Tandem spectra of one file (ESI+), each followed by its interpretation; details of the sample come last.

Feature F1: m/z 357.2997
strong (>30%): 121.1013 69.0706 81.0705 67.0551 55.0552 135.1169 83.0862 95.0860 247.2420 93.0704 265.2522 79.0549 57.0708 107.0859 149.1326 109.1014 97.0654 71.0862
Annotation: Tentatively the lipid MG 18:1 (C21H40O4, [M+H]+). CE 27.5.
Annotated peaks: m/z 265.2522 C18H33O+ (C3H8O3 lost); m/z 247.2420 C18H31+; m/z 149.1326 C11H17+; m/z 135.1169 C10H15+; m/z 121.1013 C9H13+; m/z 109.1014 C8H13+; m/z 107.0859 C8H11+; m/z 97.0654 C6H9O+; m/z 95.0860 C7H11+; m/z 93.0704 C7H9+; m/z 83.0862 C6H11+; m/z 81.0705 C6H9+; m/z 79.0549 C6H7+; m/z 71.0862 C5H11+; m/z 69.0706 C5H9+; m/z 67.0551 C5H7+; m/z 57.0708 C4H9+; m/z 55.0552 C4H7+

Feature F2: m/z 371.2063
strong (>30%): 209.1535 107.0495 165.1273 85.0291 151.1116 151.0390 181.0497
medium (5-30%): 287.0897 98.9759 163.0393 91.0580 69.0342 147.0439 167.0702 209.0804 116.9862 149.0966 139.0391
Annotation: Losses from the precursor: C6H10O5 to 209.1535. Formula candidates: C19H31O7+ (68% of fragment height). Under C19H31O7+: assigned ions: 209.1535 C13H21O2+, 209.0804 C11H13O4+, 181.0497 C9H9O4+, 167.0702 C9H11O3+, 165.1273 C11H17O+, 163.0393 C9H7O3+, 151.1116 C10H15O+, 151.0390 C8H7O3+, 149.0966 C10H13O+, 147.0439 C9H7O2+, 139.0391 C7H7O3+, 107.0495 C7H7O+, 85.0291 C4H5O2+, 69.0342 C4H5O+. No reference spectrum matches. CE 27.5.

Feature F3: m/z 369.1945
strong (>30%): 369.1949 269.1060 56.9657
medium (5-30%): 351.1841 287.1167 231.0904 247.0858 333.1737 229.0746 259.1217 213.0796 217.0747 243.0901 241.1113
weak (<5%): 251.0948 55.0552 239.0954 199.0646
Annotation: Probably not a sample metabolite as such: calcium adduct ion, CaC18H33O5+. CE 27.5.

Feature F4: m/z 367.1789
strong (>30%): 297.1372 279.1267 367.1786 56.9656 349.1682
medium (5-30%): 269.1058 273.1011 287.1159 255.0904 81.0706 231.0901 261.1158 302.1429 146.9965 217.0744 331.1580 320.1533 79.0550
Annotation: Losses from the precursor: H2O to 349.1682. No confident formula. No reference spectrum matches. CE 27.5.

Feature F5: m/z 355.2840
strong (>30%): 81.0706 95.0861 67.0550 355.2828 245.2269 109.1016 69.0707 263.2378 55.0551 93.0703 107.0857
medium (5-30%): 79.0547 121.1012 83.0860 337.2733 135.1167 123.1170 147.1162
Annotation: Likely formula C21H38O4 ([M+H]+, ion C21H39O4+). CE 27.5.
Annotated peaks: m/z 355.2828 C21H39O4+ (precursor); m/z 337.2733 C21H37O3+ (H2O lost); m/z 263.2378 C18H31O+ (C3H8O3 lost); m/z 245.2269 C18H29+; m/z 147.1162 C11H15+; m/z 135.1167 C10H15+; m/z 123.1170 C9H15+; m/z 121.1012 C9H13+; m/z 109.1016 C8H13+; m/z 107.0857 C8H11+; m/z 95.0861 C7H11+; m/z 93.0703 C7H9+; m/z 83.0860 C6H11+; m/z 81.0706 C6H9+; m/z 79.0547 C6H7+; m/z 69.0707 C5H9+; m/z 67.0550 C5H7+; m/z 55.0551 C4H7+

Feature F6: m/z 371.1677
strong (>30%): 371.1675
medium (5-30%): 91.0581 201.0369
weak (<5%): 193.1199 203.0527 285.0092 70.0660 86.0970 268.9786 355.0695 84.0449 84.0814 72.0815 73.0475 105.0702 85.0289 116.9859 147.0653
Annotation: Fragments with one fitting formula: 147.0653 C6H11O4+, 105.0702 C8H9+, 85.0289 C4H5O2+, 84.0449 C4H6NO+. Commonly read as 84.0449 (glutamate or glutamine fragment), though other structures fit. No confident formula. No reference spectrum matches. CE 27.5.

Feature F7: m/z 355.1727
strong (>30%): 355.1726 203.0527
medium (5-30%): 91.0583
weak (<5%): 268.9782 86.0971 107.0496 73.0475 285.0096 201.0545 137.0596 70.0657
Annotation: Best ion formula, uncertain: C16H28NaO7+. This spectrum alone may not be enough to confirm it. CE 27.5.
Annotated peaks: m/z 355.1726 C16H28NaO7+ (precursor); m/z 203.0527 C6H12NaO6+; m/z 137.0596 C8H9O2+; m/z 107.0496 C7H7O+

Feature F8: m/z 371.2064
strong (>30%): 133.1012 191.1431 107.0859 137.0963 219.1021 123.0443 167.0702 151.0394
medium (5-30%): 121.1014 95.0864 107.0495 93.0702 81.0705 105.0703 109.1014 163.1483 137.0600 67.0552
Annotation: Losses from the precursor: C6H12O6 to 191.1431. Formula candidates: C19H31O7+ (78% of fragment height). Under C19H31O7+: fragments: 191.1431 C13H19O+, 167.0702 C9H11O3+, 163.1483 C12H19+, 151.0394 C8H7O3+, 137.0963 C9H13O+, 137.0600 C8H9O2+, 133.1012 C10H13+, 123.0443 C7H7O2+, 121.1014 C9H13+, 109.1014 C8H13+, 107.0859 C8H11+, 107.0495 C7H7O+, 105.0703 C8H9+, 95.0864 C7H11+, 93.0702 C7H9+, 81.0705 C6H9+, 67.0552 C5H7+. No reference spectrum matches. CE 27.5.

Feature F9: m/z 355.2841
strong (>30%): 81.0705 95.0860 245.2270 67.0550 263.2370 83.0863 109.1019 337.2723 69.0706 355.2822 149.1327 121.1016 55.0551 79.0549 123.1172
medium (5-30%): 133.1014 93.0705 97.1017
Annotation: Likely formula C21H38O4 ([M+H]+, ion C21H39O4+). CE 27.5.
Annotated peaks: m/z 355.2822 C21H39O4+ (precursor); m/z 263.2370 C18H31O+ (C3H8O3 lost); m/z 245.2270 C18H29+; m/z 149.1327 C11H17+; m/z 133.1014 C10H13+; m/z 123.1172 C9H15+; m/z 121.1016 C9H13+; m/z 109.1019 C8H13+; m/z 97.1017 C7H13+; m/z 95.0860 C7H11+; m/z 93.0705 C7H9+; m/z 83.0863 C6H11+; m/z 81.0705 C6H9+; m/z 79.0549 C6H7+; m/z 69.0706 C5H9+; m/z 67.0550 C5H7+; m/z 55.0551 C4H7+

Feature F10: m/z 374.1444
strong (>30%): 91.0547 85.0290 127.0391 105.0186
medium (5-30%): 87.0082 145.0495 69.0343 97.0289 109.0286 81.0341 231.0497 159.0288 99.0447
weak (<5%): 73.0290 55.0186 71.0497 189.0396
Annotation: Tentatively O=C(O)CC(=O)OCC1OC(OCc2ccccc2)C(O)C(O)C1O or a related isomer (C16H20O9, [M+NH4]+). Likely class: Organooxygen compounds. CE 27.5.
Annotated peaks: m/z 231.0497 C9H11O7+; m/z 159.0288 C6H7O5+; m/z 145.0495 C6H9O4+; m/z 127.0391 C6H7O3+; m/z 109.0286 C6H5O2+; m/z 105.0186 C3H5O4+; m/z 99.0447 C5H7O2+; m/z 97.0289 C5H5O2+; m/z 91.0547 C7H7+; m/z 87.0082 C3H3O3+; m/z 85.0290 C4H5O2+; m/z 81.0341 C5H5O+; m/z 69.0343 C4H5O+
Candidates for C16H20O9 [M+NH4]+, with the chance of each: O=C(O)CC(=O)OCC1OC(OCc2ccccc2)C(O)C(O)C1O: 56%; none of these: 44%

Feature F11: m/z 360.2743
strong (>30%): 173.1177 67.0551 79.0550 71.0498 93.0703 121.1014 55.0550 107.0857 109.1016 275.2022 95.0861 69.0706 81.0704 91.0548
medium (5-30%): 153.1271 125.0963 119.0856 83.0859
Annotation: Likely formula C19H34O5 ([M+NH4]+, ion C19H38NO5+). CE 27.5.
Annotated peaks: m/z 173.1177 C9H17O3+; m/z 153.1271 C10H17O+; m/z 125.0963 C8H13O+; m/z 121.1014 C9H13+; m/z 119.0856 C9H11+; m/z 109.1016 C8H13+; m/z 107.0857 C8H11+; m/z 95.0861 C7H11+; m/z 93.0703 C7H9+; m/z 91.0548 C7H7+; m/z 83.0859 C6H11+; m/z 81.0704 C6H9+; m/z 79.0550 C6H7+; m/z 71.0498 C4H7O+; m/z 69.0706 C5H9+; m/z 67.0551 C5H7+; m/z 55.0550 C4H7+

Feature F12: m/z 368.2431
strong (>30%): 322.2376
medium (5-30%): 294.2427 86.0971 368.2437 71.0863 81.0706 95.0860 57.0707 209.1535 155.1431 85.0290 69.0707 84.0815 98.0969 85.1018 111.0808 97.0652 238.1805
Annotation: Likely formula C20H33NO5 ([M+H]+, ion C20H34NO5+). Likely class: Carboxylic acids and derivatives. CE 27.5.
Annotated peaks: m/z 368.2437 C20H34NO5+ (precursor); m/z 322.2376 C19H32NO3+ (CH2O2 lost); m/z 294.2427 C18H32NO2+ (C2H2O3 lost); m/z 238.1805 C14H24NO2+; m/z 209.1535 C13H21O2+; m/z 155.1431 C10H19O+; m/z 111.0808 C7H11O+; m/z 98.0969 C6H12N+; m/z 97.0652 C6H9O+; m/z 95.0860 C7H11+; m/z 86.0971 C5H12N+; m/z 85.1018 C6H13+; m/z 85.0290 C4H5O2+; m/z 84.0815 C5H10N+; m/z 81.0706 C6H9+; m/z 71.0863 C5H11+; m/z 69.0707 C5H9+; m/z 57.0707 C4H9+

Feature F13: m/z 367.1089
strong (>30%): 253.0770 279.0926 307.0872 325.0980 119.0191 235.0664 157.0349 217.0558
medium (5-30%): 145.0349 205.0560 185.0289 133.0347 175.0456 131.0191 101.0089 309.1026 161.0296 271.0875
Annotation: Losses from the precursor: C2H2O to 325.0980, C2H4O2 to 307.0872, C5H8O4 to 235.0664, C6H10O5 to 205.0560. No confident formula. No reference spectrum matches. CE 27.5.

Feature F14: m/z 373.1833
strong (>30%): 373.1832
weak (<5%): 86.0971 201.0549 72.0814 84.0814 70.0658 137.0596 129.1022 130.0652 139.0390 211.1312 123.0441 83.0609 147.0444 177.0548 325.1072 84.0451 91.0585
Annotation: Losses from the precursor: C6H10O5 to 211.1312. Fragments with one fitting formula: 139.0390 C7H7O3+, 130.0652 C9H8N+, 129.1022 C6H13N2O+, 123.0441 C7H7O2+. Commonly read as 130.0652 (indole methylene), though other structures fit. No confident formula. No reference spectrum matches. CE 27.5.

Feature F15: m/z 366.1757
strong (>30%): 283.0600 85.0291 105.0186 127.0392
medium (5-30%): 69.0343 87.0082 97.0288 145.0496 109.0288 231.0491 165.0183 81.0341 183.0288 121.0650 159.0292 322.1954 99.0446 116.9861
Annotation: Composition C15H28NO9+; not identified further. CE 27.5.
Annotated peaks: m/z 183.0288 C8H7O5+; m/z 165.0183 C8H5O4+; m/z 159.0292 C6H7O5+; m/z 145.0496 C6H9O4+; m/z 127.0392 C6H7O3+; m/z 121.0650 C8H9O+; m/z 109.0288 C6H5O2+; m/z 105.0186 C3H5O4+; m/z 99.0446 C5H7O2+; m/z 97.0288 C5H5O2+; m/z 87.0082 C3H3O3+; m/z 85.0291 C4H5O2+; m/z 81.0341 C5H5O+; m/z 69.0343 C4H5O+

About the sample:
Source given for the study: Indigofera bungeana
Acquired on: Q Exactive
Title: Reference metabolome of Indigofera bungeana, several tissues, redundant spectra removed
